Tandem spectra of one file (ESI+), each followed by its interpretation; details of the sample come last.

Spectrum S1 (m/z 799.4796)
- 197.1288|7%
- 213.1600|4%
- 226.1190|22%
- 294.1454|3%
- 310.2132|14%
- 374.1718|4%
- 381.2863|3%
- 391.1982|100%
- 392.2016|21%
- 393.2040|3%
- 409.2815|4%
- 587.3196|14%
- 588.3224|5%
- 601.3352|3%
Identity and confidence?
Likely formula C40H62N8O9 ([M+H]+, ion C40H63N8O9+). Retention 1048 s.

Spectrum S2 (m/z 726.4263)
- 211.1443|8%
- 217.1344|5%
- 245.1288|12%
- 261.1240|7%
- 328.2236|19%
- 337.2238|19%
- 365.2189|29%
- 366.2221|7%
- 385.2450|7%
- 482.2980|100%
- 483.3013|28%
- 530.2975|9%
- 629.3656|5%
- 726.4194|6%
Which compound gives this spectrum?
Peaks explained: 530.2975 C27H40N5O6+, 482.2980 C23H40N5O6+, 365.2189 C18H29N4O4+, 245.1288 C14H17N2O2+. Likely formula C37H55N7O8 ([M+H]+, ion C37H56N7O8+). Retention 1050 s.
Ranked candidates for C37H55N7O8 [M+H]+: CCC(C)C(NC(=O)C1CCCN1C(=O)CNC(=O)C1CCCN1C(=O)C(Cc1ccccc1)NC(=O)C1CCCN1)C(=O)NC(C(=O)O)C(C)C (in silico): 0.06; CC(C)CC(NC(=O)C1CCCN1C(=O)CNC(=O)C1CCCN1C(=O)C(Cc1ccccc1)NC(=O)C1CCCN1)C(=O)NC(C(=O)O)C(C)C (in silico): 0.04; something else: 0.90

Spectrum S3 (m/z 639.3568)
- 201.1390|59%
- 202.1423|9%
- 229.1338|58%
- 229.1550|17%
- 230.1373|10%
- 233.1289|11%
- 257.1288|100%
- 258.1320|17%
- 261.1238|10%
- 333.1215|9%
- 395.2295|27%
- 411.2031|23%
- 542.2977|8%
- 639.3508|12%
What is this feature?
Likely formula C33H46N6O7 ([M+H]+, ion C33H47N6O7+). Retention 1053 s.

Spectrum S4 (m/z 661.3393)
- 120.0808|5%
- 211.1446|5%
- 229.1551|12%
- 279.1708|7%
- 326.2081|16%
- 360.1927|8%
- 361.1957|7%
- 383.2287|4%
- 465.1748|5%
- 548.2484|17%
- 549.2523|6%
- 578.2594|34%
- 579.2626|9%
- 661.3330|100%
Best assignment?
Likely formula C33H46N6O7 ([M+Na]+, ion C33H46N6NaO7+). Another ion of the same compound would help confirm this. Retention 1056 s.

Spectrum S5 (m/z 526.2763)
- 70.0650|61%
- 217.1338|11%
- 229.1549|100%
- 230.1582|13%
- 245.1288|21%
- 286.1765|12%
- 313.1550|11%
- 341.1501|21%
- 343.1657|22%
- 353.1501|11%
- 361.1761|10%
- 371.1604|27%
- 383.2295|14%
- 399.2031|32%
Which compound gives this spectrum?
Low-mass fragments fit 70.0650 C4H8N+. Often a marker: 70.0650 (proline immonium); isomers are possible. Retention 1062 s.

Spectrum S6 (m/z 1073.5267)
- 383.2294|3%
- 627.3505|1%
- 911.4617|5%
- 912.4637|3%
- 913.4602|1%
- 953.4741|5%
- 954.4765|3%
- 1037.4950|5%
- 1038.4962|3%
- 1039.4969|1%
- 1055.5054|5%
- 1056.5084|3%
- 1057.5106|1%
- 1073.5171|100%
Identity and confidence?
Neutral losses: H2O to 1055.5054, 2 H2O to 1037.4950, C6H10O5 to 911.4617. Retention 1062 s.

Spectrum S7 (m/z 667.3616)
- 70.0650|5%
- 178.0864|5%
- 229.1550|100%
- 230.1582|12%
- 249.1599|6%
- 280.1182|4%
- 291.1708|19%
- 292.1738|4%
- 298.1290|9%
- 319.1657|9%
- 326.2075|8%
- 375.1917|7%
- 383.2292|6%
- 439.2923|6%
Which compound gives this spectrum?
Fragment formulas: 319.1657 C17H23N2O4+, 298.1290 C14H20NO6+, 291.1708 C16H23N2O3+, 229.1550 C11H21N2O3+. Tentative composition C32H51N4O11+. Retention 1062 s.

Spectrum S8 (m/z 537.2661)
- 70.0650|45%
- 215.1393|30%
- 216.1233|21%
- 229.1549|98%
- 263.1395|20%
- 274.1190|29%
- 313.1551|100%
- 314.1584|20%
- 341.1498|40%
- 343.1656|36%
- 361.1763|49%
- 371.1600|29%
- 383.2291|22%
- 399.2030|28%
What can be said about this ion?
Low-mass fragments fit 70.0650 C4H8N+. Often a marker: 70.0650 (proline immonium); isomers are possible. Retention 1065 s.

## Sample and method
Instrument: maXis
Preparation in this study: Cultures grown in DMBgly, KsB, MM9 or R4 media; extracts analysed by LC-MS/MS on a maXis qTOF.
Sample metadata: medium: MM9; run type: medium control
Dataset: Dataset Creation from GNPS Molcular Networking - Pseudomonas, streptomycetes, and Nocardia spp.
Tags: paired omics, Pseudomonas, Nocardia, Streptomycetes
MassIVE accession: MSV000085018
